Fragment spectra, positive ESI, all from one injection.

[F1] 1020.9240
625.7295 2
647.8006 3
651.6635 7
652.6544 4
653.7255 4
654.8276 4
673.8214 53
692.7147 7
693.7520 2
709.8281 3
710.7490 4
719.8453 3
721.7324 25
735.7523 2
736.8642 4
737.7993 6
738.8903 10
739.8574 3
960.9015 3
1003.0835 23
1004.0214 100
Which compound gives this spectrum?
Tentative composition C67H122NO5+. This scan alone may not settle the call. Retention 4414 s.

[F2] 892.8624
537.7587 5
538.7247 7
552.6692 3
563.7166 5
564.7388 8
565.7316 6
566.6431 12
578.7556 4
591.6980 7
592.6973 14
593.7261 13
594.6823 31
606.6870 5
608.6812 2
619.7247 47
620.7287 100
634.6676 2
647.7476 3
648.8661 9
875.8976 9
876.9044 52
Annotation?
Tentative composition C57H114NO5+. This scan alone may not settle the call. Retention 4416 s.

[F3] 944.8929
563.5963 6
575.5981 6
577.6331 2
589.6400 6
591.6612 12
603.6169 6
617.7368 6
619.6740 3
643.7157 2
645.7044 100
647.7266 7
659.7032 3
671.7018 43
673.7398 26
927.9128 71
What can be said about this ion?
Tentative composition C61H118NO5+. This scan alone may not settle the call. Retention 4417 s.

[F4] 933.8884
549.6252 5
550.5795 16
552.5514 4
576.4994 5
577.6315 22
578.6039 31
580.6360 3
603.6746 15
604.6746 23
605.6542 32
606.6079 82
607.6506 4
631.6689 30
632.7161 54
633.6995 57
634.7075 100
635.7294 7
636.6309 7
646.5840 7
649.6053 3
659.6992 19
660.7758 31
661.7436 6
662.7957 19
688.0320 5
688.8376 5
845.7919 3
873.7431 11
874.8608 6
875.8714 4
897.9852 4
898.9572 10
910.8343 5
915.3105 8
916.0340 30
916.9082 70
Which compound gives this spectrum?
Tentative composition C59H117N2O5+. This scan alone may not settle the call. Retention 4420 s.

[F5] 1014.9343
603.6312 50
605.6326 8
631.6802 28
633.6949 2
659.6895 7
687.7248 29
693.7903 2
713.8187 11
715.7279 100 C49H95O2+
716.3704 3
741.7783 3
979.9708 2
997.9532 31
What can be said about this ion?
Tentative composition C65H124NO6+. Retention 4421 s.

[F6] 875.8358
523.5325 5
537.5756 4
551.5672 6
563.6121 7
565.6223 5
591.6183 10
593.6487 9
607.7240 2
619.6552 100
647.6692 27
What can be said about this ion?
Tentative composition C57H111O5+. This scan alone may not settle the call. Retention 4422 s.

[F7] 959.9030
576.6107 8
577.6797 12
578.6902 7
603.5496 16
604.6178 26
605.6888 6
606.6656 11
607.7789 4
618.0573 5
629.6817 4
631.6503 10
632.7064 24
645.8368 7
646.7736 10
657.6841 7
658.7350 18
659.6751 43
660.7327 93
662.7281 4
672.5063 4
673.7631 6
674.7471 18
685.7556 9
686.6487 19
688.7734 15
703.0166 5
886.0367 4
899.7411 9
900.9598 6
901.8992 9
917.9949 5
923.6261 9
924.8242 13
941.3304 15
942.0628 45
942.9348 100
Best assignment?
Tentative composition C61H119N2O5+. Another ion of the same compound would help confirm this. Retention 4425 s.

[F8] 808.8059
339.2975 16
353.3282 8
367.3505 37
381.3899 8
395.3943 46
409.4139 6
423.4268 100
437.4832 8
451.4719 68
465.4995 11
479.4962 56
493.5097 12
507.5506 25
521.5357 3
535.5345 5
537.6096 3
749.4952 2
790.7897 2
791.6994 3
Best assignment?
Tentative composition C52H106NO4+. Much of the strong signal is not assigned to this ion. Retention 4428 s.

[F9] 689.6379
93.0694 5 C7H9+
95.0850 43 C7H11+
96.0884 2
97.1007 25 C7H13+
99.0801 2
107.0851 5 C8H11+
109.1008 31 C8H13+
110.1041 1
111.0802 1
111.1164 14 C8H15+
113.0958 1
121.1009 16 C9H13+
123.1165 16 C9H15+
125.0957 1
125.1322 4 C9H17+
135.1165 17 C10H15+
137.1323 8 C10H17+
139.1116 2 C9H15O+
149.1322 9 C11H17+
151.1478 5 C11H19+
153.1272 2 C10H17O+
163.1478 3 C12H19+
165.1635 4 C12H21+
177.1633 2 C13H21+
179.1789 1
184.0730 1
205.1945 1
247.2414 9 C18H31+
265.2520 17 C18H33O+
266.2550 2
333.3509 1
349.3455 2
351.3610 2 C24H47O+
377.3778 2 C26H49O+
425.3980 1
689.6426 100 C45H85O4+ (precursor)
Annotation?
Tentative composition C45H85O4+. Retention 4428 s.

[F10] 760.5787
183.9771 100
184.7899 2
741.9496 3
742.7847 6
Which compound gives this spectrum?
Ion formula C42H83NO8P+; adduct and structure open. This scan alone may not settle the call. Retention 4433 s.

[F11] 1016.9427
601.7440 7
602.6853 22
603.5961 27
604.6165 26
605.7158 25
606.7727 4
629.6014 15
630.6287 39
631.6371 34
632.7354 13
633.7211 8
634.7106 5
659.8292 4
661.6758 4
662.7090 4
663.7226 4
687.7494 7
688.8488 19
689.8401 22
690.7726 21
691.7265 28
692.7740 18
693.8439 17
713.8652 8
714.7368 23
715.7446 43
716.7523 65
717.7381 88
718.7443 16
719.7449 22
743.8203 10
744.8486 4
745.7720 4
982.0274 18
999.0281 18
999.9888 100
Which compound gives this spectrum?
Tentative composition C65H124NO6+. What was isolated is the M+2 isotope of that ion. Retention 4434 s.

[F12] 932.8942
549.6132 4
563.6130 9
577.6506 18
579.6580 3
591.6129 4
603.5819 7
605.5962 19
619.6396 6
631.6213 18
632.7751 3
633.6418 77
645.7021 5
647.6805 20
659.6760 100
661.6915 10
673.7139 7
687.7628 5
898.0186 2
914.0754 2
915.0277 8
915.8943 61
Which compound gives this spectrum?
Tentative composition C60H118NO5+. Retention 4436 s.
Possible structures for C60H117NO5 [M+H]+ (probability): CCCCCCCCCCCCCCCCCCCCCCCCCC=CC(O)C(CO)NC(=O)CCCCCCCCCCCOC(=O)CCCCCCCCCCCCCCCCC: 5%; CCCCCCCCCCCCCCCCCCCCCCCC=CC(O)C(CO)NC(=O)CCCCCCCCCCCCCOC(=O)CCCCCCCCCCCCCCCCC: 4%; CCCCCCCCCCCCCCCCCCCCCCC=CC(O)C(CO)NC(=O)CCCCCCCCCCCCCCOC(=O)CCCCCCCCCCCCCCCCC: 4%; CCCCCCCCCCCCCCCCCCCCCCCCC=CC(O)C(CO)NC(=O)CCCCCCCCCCCCOC(=O)CCCCCCCCCCCCCCCCC: 4%; CCCCCCCCCCCCCCCCCCCCCC=CC(O)C(CO)NC(=O)CCCCCCCCCCCCCCCOC(=O)CCCCCCCCCCCCCCCCC: 3%; not listed: 80%

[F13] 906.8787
549.5939 2
551.6548 3
552.6591 4
577.6214 9
578.6271 18
579.6455 11
580.6249 15
592.6401 2
594.7854 5
605.6578 52 C42H85O+
606.6246 100
607.6412 30
608.6441 48
620.7228 5
622.7119 5
625.6244 8
626.6498 3
633.7226 26 C45H93+
634.6865 61 C43H88NO+
635.6725 3
636.7515 6
648.7779 7
662.7639 5
847.7509 3
848.7578 9
849.9049 8
872.7535 3
889.8088 21
890.8602 37
What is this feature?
Tentative composition C58H116NO5+. Retention 4437 s.

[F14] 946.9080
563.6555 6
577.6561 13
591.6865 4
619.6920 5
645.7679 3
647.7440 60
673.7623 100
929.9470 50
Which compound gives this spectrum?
Tentative composition C61H120NO5+. This scan alone may not settle the call. Retention 4442 s.

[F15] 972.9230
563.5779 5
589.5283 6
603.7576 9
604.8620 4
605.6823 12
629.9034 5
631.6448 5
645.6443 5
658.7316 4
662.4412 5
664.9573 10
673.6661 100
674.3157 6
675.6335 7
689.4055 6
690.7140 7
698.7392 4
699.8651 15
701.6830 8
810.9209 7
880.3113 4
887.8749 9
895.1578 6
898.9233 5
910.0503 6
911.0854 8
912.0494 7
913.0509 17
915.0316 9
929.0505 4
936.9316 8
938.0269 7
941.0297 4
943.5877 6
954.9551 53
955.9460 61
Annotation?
Tentative composition C63H122NO5+. This scan alone may not settle the call. Retention 4444 s.

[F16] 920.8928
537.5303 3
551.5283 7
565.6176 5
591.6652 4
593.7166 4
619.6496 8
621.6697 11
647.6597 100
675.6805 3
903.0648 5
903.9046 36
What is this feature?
Tentative composition C59H118NO5+. This scan alone may not settle the call. Retention 4446 s.

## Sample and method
Organism: Homo sapiens
Instrument: LTQ Orbitrap Velos
Study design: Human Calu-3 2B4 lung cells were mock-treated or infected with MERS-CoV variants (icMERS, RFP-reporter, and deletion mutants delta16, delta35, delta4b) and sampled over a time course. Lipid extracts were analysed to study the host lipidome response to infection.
Time: 7 hours
Treatment: MERS-CoV delta4b mutant infection
Material: Calu-3 2B4 cells
Method: lipidomics, positive mode
Dataset: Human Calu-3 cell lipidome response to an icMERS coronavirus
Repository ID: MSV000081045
